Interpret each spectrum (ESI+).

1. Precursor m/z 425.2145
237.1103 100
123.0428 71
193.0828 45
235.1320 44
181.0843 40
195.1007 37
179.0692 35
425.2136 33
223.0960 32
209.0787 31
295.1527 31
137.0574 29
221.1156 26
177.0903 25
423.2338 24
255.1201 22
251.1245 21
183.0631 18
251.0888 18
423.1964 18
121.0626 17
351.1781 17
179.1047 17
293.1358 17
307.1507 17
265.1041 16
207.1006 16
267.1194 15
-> Likely formula C20H34O8 ([M+Na]+, ion C20H34NaO8+). A better scan would help confirm this. Retention time: 12.6 min.
Fragment ions: 121.0626 C6H10NaO+ | 123.0428 C5H8NaO2+ | 137.0574 C6H10NaO2+ | 177.0903 C9H14NaO2+ | 179.0692 C8H12NaO3+ | 179.1047 C9H16NaO2+ | 181.0843 C8H14NaO3+ | 183.0631 C7H12NaO4+ | 195.1007 C9H16NaO3+ | 207.1006 C10H16NaO3+ | 209.0787 C9H14NaO4+ | 221.1156 C11H18NaO3+ | 223.0960 C10H16NaO4+ | 235.1320 C12H20NaO3+ | 237.1103 C11H18NaO4+ | 295.1527 C14H24NaO5+ | 351.1781 C17H28NaO6+ (loss of C3H6O2) | 425.2136 C20H34NaO8+ (precursor)

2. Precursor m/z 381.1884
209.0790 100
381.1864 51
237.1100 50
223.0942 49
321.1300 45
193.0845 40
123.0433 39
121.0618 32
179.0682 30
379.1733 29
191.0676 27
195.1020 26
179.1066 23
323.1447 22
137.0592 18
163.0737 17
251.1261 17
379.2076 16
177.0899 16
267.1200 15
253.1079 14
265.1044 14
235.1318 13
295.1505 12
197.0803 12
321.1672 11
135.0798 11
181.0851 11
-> Losses from the precursor: C2H4O2 to 321.1672, C6H10O4 to 235.1318. Retention time: 12.6 min.

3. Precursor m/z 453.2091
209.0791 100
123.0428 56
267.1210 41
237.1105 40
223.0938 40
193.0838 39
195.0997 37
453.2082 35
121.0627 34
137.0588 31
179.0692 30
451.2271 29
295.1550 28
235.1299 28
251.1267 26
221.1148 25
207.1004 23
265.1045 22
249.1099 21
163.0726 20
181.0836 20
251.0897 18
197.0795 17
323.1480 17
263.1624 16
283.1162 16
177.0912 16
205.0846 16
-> Likely formula C21H34O9 ([M+Na]+, ion C21H34NaO9+). Retention time: 12.8 min.
Fragment ions: 121.0627 C6H10NaO+ | 123.0428 C5H8NaO2+ | 137.0588 C6H10NaO2+ | 177.0912 C11H13O2+ | 179.0692 C8H12NaO3+ | 181.0836 C8H14NaO3+ | 193.0838 C9H14NaO3+ | 195.0997 C9H16NaO3+ | 197.0795 C8H14NaO4+ | 205.0846 C10H14NaO3+ | 207.1004 C10H16NaO3+ | 209.0791 C9H14NaO4+ | 221.1148 C11H18NaO3+ | 237.1105 C11H18NaO4+ | 249.1099 C12H18NaO4+ | 251.0897 C11H16NaO5+ | 251.1267 C12H20NaO4+ | 263.1624 C14H24NaO3+ | 267.1210 C12H20NaO5+ | 283.1162 C12H20NaO6+ | 323.1480 C15H24NaO6+ | 453.2082 C21H34NaO9+ (precursor)

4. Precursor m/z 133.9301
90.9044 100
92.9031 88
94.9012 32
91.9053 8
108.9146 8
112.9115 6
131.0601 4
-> Reads as inorganic or metal-containing ion. Retention time: 13.2 min.

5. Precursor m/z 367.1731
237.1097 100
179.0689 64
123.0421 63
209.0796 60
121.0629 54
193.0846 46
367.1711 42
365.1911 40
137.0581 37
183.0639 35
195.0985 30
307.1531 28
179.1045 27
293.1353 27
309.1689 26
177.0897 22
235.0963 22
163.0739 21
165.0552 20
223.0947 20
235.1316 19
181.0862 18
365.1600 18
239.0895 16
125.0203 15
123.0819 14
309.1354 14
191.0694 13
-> Best ion formula, uncertain: C17H28NaO7+. The call may need more than this one scan. Retention time: 12.4 min.
Fragment ions: 121.0629 C6H10NaO+ | 123.0421 C5H8NaO2+ | 123.0819 C8H11O+ | 137.0581 C6H10NaO2+ | 163.0739 C8H12NaO2+ | 165.0552 C9H9O3+ | 177.0897 C9H14NaO2+ | 179.0689 C8H12NaO3+ | 179.1045 C9H16NaO2+ | 181.0862 C10H13O3+ | 183.0639 C7H12NaO4+ | 191.0694 C9H12NaO3+ | 193.0846 C9H14NaO3+ | 209.0796 C9H14NaO4+ | 223.0947 C10H16NaO4+ | 235.0963 C11H16NaO4+ | 235.1316 C12H20NaO3+ | 237.1097 C11H18NaO4+ | 239.0895 C10H16NaO5+ | 307.1531 C15H24NaO5+ (loss of C2H4O2) | 309.1689 C15H26NaO5+ (loss of C2H2O2) | 367.1711 C17H28NaO7+ (precursor)

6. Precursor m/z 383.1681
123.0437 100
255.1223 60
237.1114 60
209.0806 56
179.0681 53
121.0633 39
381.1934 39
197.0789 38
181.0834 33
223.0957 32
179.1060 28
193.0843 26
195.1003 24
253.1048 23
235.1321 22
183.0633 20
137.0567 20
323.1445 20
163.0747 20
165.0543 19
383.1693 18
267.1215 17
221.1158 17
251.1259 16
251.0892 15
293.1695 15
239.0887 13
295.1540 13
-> Likely formula C17H28O8 ([M+Na]+, ion C17H28NaO8+). Retention time: 13.1 min.
Fragment ions: 121.0633 C6H10NaO+ | 163.0747 C8H12NaO2+ | 165.0543 C7H10NaO3+ | 179.0681 C8H12NaO3+ | 179.1060 C9H16NaO2+ | 183.0633 C7H12NaO4+ | 193.0843 C9H14NaO3+ | 195.1003 C9H16NaO3+ | 197.0789 C8H14NaO4+ | 209.0806 C9H14NaO4+ | 221.1158 C11H18NaO3+ | 223.0957 C10H16NaO4+ | 235.1321 C12H20NaO3+ | 237.1114 C11H18NaO4+ | 251.0892 C11H16NaO5+ | 251.1259 C12H20NaO4+ | 253.1048 C11H18NaO5+ | 255.1223 C11H20NaO5+ | 267.1215 C12H20NaO5+ | 383.1693 C17H28NaO8+ (precursor)

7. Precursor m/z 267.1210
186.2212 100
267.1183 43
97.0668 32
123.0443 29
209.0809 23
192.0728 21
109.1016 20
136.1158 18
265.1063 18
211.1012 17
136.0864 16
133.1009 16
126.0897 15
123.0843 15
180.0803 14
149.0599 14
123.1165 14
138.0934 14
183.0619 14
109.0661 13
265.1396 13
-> Best ion formula, uncertain: C12H20NaO5+. The call may need more than this one scan. Some main peaks are unassigned, so the spectrum may be mixed. Retention time: 13.1 min.

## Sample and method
Source given for the study: food metagenome
Instrument: maXis
Sample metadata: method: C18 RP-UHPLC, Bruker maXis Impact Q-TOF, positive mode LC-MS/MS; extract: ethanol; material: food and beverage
Dataset: Global Foodomics dataset 3500
Tags: food
